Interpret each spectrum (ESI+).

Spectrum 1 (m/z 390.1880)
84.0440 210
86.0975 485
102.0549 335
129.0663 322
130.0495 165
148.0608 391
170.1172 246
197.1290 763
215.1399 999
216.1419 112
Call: Tentatively Glu-Leu-Glu, CC(C)CC(NC(=O)C(N)CCC(=O)O)C(=O)NC(CCC(=O)O)C(=O)O or a related isomer (C16H27N3O8, [M+H]+). It comes off at 0.9 min.
Annotated peaks: 84.0440 C4H6NO+; 86.0975 C5H12N+; 102.0549 C4H8NO2+; 129.0663 C5H9N2O2+; 130.0495 C5H8NO3+; 148.0608 C5H10NO4+; 170.1172 C9H16NO2+; 197.1290 C10H17N2O2+ (C6H11NO6 lost); 215.1399 C10H19N2O3+ (C6H9NO5 lost)
Chance of each structure for C16H27N3O8 [M+H]+: 61% Glu-Leu-Glu, CC(C)CC(NC(=O)C(N)CCC(=O)O)C(=O)NC(CCC(=O)O)C(=O)O; 4% Glu-Ile-Glu, CCC(C)C(NC(=O)C(N)CCC(=O)O)C(=O)NC(CCC(=O)O)C(=O)O; 35% not listed

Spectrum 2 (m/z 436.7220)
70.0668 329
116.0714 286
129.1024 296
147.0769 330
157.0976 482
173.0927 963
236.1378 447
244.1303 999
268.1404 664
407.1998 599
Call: Fragments with one fitting formula: 147.0769 C5H11N2O3+, 116.0714 C5H10NO2+. It comes off at 0.9 min.

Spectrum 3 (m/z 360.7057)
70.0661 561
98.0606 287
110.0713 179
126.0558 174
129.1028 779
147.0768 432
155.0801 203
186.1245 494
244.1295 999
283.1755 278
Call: Fragments with one fitting formula: 147.0768 C5H11N2O3+, 129.1028 C6H13N2O+, 126.0558 C6H8NO2+, 110.0713 C5H8N3+, 98.0606 C5H8NO+, 70.0661 C4H8N+. Commonly read as 110.0713 (histidine immonium), 70.0661 (proline immonium), though other structures fit. It comes off at 0.9 min.

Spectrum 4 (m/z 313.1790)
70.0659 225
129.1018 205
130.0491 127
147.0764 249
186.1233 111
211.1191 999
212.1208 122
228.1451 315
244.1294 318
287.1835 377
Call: Fragments with one fitting formula: 70.0659 C4H8N+. Commonly read as 70.0659 (proline immonium), though other structures fit. It comes off at 0.9 min.

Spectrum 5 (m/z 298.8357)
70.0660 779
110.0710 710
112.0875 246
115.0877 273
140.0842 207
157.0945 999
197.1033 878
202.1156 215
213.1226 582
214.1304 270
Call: Fragments with one fitting formula: 70.0660 C4H8N+. Commonly read as 70.0660 (proline immonium), though other structures fit. It comes off at 1.0 min.

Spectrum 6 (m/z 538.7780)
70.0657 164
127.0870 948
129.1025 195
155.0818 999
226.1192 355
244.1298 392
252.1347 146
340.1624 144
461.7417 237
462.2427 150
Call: Fragments with one fitting formula: 70.0657 C4H8N+. Commonly read as 70.0657 (proline immonium), though other structures fit. It comes off at 1.0 min.

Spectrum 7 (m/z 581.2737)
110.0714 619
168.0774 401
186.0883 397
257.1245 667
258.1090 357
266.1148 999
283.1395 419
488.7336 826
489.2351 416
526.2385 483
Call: Fragments with one fitting formula: 110.0714 C5H8N3+. Commonly read as 110.0714 (histidine immonium), though other structures fit. It comes off at 1.0 min.

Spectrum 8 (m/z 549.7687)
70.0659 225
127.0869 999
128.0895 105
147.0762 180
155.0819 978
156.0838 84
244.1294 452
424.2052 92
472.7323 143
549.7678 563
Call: Fragments with one fitting formula: 147.0762 C5H11N2O3+, 70.0659 C4H8N+. Commonly read as 70.0659 (proline immonium), though other structures fit. It comes off at 1.0 min.

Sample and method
Sample origin: Homo sapiens
Instrument: maXis
Study design: Saliva from ten healthy volunteers was collected at nine time points over a day, with some time points taken before and after tooth brushing. The study profiles saliva metabolite variation over time and with brushing.
Material: saliva
Time: time point 4
Extract: methanol
Title: SEED - Saliva Metabolomics
